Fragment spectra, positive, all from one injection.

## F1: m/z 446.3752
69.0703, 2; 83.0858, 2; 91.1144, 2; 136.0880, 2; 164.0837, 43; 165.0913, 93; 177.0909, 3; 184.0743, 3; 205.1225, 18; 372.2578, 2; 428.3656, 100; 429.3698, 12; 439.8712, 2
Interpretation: Neutral losses: H2O to 428.3656. Ranked ion formulas (unconfirmed): C27H48N3O2+ (80% of fragment height). If right, neutral C27H47N3O2, [M+H]+. Assuming C27H48N3O2+: peaks explained: 428.3656 C27H46N3O+, 205.1225 C13H17O2+, 165.0913 C10H13O2+. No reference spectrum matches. Elutes at 8.7 min.

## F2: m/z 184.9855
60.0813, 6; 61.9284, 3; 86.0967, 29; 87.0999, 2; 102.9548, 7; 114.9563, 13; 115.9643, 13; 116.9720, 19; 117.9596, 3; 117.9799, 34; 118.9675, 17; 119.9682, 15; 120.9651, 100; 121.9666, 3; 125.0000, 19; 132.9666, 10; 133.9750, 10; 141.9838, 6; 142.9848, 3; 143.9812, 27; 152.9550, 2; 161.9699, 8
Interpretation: Likely inorganic or metal-containing ion. Elutes at 8.8 min.

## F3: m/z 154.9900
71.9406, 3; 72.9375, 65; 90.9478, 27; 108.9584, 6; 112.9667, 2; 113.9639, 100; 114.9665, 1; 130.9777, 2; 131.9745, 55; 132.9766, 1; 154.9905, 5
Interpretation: Likely inorganic or metal-containing ion. Elutes at 8.7 min.

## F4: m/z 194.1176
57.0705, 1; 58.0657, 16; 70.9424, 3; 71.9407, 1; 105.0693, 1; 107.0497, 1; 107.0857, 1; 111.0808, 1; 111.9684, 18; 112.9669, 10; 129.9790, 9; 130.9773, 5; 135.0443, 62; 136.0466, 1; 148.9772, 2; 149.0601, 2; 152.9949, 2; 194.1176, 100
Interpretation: Likely formula C11H16NO2 ([M]+, ion C11H16NO2+). Elutes at 8.8 min.
Chance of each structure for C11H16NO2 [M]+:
(4-carboxyphenyl)methyl-trimethylazanium, C[N+](C)(C)Cc1ccc(C(=O)O)cc1 0.50
not listed 0.50
Annotated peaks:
58.0657 C3H8N+
135.0443 C8H7O2+ (C3H9N lost)
194.1176 C11H16NO2+ (precursor)

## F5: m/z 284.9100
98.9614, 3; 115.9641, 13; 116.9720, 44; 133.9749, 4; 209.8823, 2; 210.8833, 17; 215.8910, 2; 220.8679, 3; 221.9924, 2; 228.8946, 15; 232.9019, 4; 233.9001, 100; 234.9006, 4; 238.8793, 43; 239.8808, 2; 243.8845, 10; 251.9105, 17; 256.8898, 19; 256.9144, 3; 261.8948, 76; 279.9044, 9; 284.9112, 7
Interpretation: Likely inorganic or metal-containing ion. Elutes at 8.7 min.

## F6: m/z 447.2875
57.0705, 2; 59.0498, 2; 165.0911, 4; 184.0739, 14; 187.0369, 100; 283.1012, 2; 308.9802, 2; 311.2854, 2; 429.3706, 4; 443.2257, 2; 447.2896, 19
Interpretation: Likely formula C28H40O3 ([M+Na]+, ion C28H40NaO3+). Elutes at 8.9 min.
Annotated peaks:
165.0911 C10H13O2+
187.0369 C9H8NaO3+
447.2896 C28H40NaO3+ (precursor)

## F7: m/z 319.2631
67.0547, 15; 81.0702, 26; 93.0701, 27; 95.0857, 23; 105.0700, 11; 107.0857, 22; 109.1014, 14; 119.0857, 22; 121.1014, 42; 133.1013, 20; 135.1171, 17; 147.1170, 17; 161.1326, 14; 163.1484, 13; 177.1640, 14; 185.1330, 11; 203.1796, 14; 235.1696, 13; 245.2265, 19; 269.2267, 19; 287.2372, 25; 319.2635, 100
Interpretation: Tentatively the lipid FA 20:4 methyl ester (C21H34O2, [M+H]+). Elutes at 8.7 min.
Annotated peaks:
67.0547 C5H7+
81.0702 C6H9+
93.0701 C7H9+
95.0857 C7H11+
105.0700 C8H9+
107.0857 C8H11+
109.1014 C8H13+
119.0857 C9H11+
121.1014 C9H13+
133.1013 C10H13+
135.1171 C10H15+
147.1170 C11H15+
161.1326 C12H17+
163.1484 C12H19+
177.1640 C13H21+
203.1796 C15H23+
235.1696 C15H23O2+ (C6H12 lost)
245.2265 C18H29+ (C3H6O2 lost)
269.2267 C20H29+ (CH6O2 lost)
287.2372 C20H31O+ (CH4O lost)
319.2635 C21H35O2+ (precursor)

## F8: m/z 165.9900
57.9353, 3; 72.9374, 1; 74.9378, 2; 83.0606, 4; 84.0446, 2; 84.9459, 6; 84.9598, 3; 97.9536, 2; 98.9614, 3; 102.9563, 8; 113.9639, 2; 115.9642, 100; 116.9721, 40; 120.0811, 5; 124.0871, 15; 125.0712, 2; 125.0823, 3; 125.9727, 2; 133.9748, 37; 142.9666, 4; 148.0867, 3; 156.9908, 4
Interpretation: Likely inorganic or metal-containing ion. Elutes at 8.6 min.

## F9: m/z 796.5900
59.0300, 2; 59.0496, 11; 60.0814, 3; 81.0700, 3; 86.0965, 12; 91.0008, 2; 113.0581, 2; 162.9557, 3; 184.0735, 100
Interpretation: Likely formula C45H82NO8P ([M+H]+, ion C45H83NO8P+). Elutes at 8.7 min.
Annotated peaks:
59.0496 C3H7O+
86.0965 C5H12N+
184.0735 C5H15NO4P+

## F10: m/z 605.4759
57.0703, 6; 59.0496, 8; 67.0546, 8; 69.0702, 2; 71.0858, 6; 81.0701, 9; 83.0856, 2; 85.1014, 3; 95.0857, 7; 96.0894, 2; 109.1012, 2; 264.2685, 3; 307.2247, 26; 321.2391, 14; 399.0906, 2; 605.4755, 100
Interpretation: Best ion formula, uncertain: C35H66NaO6+. Elutes at 8.8 min.
Annotated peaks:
57.0703 C4H9+
59.0496 C3H7O+
67.0546 C5H7+
69.0702 C5H9+
71.0858 C5H11+
81.0701 C6H9+
83.0856 C6H11+
85.1014 C6H13+
95.0857 C7H11+
109.1012 C8H13+
307.2247 C17H32NaO3+
321.2391 C18H34NaO3+
605.4755 C35H66NaO6+ (precursor)

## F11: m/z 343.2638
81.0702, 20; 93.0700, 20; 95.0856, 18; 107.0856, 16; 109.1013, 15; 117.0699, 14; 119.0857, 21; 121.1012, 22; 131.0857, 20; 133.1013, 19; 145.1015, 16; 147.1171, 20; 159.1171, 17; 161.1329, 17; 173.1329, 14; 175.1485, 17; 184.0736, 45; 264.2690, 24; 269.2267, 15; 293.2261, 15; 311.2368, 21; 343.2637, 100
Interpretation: Neutral losses: CH4O to 311.2368. Small ions: 173.1329 C13H17+, 161.1329 C12H17+, 159.1171 C12H15+, 147.1171 C11H15+, 145.1015 C11H13+, 133.1013 C10H13+, 131.0857 C10H11+, 121.1012 C9H13+, 119.0857 C9H11+, 117.0699 C9H9+, 109.1013 C8H13+, 107.0856 C8H11+, 95.0856 C7H11+, 93.0700 C7H9+, 81.0702 C6H9+. No formula scored well. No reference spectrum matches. Elutes at 8.6 min.

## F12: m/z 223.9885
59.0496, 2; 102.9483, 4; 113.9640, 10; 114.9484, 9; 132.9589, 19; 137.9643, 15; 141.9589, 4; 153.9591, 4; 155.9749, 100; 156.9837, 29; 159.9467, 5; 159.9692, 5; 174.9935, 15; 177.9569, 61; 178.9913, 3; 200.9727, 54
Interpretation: Likely inorganic or metal-containing ion. Elutes at 8.8 min.

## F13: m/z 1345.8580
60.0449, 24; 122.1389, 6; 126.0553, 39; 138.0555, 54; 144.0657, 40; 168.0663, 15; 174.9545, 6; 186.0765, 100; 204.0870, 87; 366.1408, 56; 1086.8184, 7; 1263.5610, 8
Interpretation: Small ions: 168.0663 C8H10NO3+, 144.0657 C6H10NO3+, 138.0555 C7H8NO2+, 126.0553 C6H8NO2+, 60.0449 C2H6NO+. No formula scored well. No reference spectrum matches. Elutes at 8.7 min.

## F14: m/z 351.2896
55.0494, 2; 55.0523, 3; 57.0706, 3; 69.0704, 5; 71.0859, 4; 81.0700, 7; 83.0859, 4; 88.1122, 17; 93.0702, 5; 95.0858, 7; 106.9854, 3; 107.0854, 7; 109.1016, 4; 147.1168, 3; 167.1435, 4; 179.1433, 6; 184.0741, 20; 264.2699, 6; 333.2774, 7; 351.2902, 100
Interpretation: Small ions: 167.1435 C11H19O+, 147.1168 C11H15+, 109.1016 C8H13+, 107.0854 C8H11+, 95.0858 C7H11+, 93.0702 C7H9+, 88.1122 C5H14N+, 83.0859 C6H11+, 81.0700 C6H9+, 71.0859 C5H11+, 69.0704 C5H9+, 57.0706 C4H9+. No formula scored well. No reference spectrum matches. Elutes at 8.5 min.

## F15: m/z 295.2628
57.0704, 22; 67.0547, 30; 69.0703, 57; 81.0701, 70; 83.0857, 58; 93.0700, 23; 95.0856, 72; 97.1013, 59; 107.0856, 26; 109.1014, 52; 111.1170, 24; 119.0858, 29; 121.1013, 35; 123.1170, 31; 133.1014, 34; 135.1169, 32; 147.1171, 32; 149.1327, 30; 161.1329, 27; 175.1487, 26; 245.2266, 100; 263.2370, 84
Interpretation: Tentatively the lipid FA 18:1;O methyl ester (C19H36O3, [M+H-H2O]+). Elutes at 8.8 min.
Annotated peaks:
57.0704 C4H9+
67.0547 C5H7+
69.0703 C5H9+
81.0701 C6H9+
83.0857 C6H11+
93.0700 C7H9+
95.0856 C7H11+
97.1013 C7H13+
107.0856 C8H11+
109.1014 C8H13+
111.1170 C8H15+
119.0858 C9H11+
121.1013 C9H13+
123.1170 C9H15+
133.1014 C10H13+
135.1169 C10H15+
147.1171 C11H15+
149.1327 C11H17+
161.1329 C12H17+
245.2266 C18H29+ (CH6O2 lost)
263.2370 C18H31O+ (CH4O lost)

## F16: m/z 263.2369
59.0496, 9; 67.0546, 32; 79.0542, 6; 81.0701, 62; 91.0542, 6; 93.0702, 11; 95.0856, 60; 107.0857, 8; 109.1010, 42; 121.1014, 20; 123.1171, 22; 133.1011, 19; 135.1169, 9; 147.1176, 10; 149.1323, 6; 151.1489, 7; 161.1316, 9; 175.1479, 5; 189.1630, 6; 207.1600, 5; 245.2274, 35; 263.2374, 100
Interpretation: Composition C18H31O+; not identified further. Elutes at 8.5 min.
Annotated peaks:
59.0496 C3H7O+
67.0546 C5H7+
79.0542 C6H7+
81.0701 C6H9+
91.0542 C7H7+
93.0702 C7H9+
95.0856 C7H11+
107.0857 C8H11+
109.1010 C8H13+
121.1014 C9H13+
123.1171 C9H15+
133.1011 C10H13+
135.1169 C10H15+
147.1176 C11H15+
149.1323 C11H17+
151.1489 C11H19+
175.1479 C13H19+ (C5H12O lost)
245.2274 C18H29+ (H2O lost)
263.2374 C18H31O+ (precursor)

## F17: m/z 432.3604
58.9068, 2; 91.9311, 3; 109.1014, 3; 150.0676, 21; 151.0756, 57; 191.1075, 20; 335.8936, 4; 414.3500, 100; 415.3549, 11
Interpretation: Neutral losses: H2O to 414.3500. Ranked ion formulas (unconfirmed): C26H46N3O2+ (86% of fragment height). If right, neutral C26H45N3O2, [M+H]+. Assuming C26H46N3O2+: main product ions: 414.3500 C26H44N3O+, 191.1075 C12H15O2+, 151.0756 C9H11O2+. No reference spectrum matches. Elutes at 8.4 min.

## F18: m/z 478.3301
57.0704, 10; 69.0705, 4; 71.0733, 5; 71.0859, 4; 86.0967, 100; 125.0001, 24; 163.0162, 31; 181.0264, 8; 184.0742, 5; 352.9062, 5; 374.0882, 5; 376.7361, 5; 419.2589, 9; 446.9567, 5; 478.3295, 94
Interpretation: Likely the lipid LPC 16:0 (C24H50NO7P, [M+H-H2O]+). Elutes at 8.9 min.
Annotated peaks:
57.0704 C4H9+
69.0705 C5H9+
71.0859 C5H11+
86.0967 C5H12N+
125.0001 C2H6O4P+
163.0162 C5H8O4P+
181.0264 C5H10O5P+
184.0742 C5H15NO4P+
478.3295 C24H49NO6P+ (precursor)

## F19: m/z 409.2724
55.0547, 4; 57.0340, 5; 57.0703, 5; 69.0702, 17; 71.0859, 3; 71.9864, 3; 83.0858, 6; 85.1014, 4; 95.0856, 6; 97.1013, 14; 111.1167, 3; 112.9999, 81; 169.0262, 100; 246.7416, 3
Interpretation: Likely formula C20H41O6P ([M+H]+, ion C20H42O6P+). Elutes at 8.8 min.
Chance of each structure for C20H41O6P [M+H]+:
CCCCCCCCCCCCCCCC1OCC(COP(=O)(O)OC)O1 (in silico) 0.19
not listed 0.81
Annotated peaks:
55.0547 C4H7+
57.0340 C3H5O+
57.0703 C4H9+
69.0702 C5H9+
83.0858 C6H11+
95.0856 C7H11+
97.1013 C7H13+
112.9999 CH6O4P+
169.0262 C4H10O5P+

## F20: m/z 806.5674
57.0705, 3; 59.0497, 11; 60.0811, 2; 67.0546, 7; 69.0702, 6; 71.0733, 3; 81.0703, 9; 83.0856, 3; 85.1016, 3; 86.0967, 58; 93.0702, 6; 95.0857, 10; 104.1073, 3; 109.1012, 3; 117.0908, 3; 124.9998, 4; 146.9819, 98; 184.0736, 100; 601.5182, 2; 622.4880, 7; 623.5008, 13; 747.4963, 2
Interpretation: Best ion formula, uncertain: C44H82NNaO8P+. Elutes at 8.5 min.
Annotated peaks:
59.0497 C3H7O+
67.0546 C5H7+
69.0702 C5H9+
81.0703 C6H9+
86.0967 C5H12N+
93.0702 C7H9+
95.0857 C7H11+
146.9819 C2H5NaO4P+

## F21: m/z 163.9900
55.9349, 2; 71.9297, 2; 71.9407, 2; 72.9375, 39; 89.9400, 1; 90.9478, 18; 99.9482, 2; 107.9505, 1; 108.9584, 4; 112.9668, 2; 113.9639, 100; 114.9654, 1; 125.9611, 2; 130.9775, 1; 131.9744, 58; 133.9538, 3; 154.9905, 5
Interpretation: Likely inorganic or metal-containing ion. Elutes at 8.8 min.

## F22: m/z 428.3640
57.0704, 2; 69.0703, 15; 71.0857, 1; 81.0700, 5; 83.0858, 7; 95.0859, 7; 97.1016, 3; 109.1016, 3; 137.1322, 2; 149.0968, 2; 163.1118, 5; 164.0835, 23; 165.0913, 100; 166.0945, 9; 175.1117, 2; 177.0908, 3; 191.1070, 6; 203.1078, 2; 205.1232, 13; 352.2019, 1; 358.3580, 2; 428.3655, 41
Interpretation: Small ions: 95.0859 C7H11+, 83.0858 C6H11+, 69.0703 C5H9+. No formula scored well. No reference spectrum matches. Elutes at 8.7 min.

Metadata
Species: Mus musculus
Instrument: Q Exactive
Sample: material: colon; extract: methanol-water (1:1); method: reverse phase C18, positive ESI, Q Exactive
Project: ABX 3D Mouse Plates 1-16
Tags: 3DMouse
Repository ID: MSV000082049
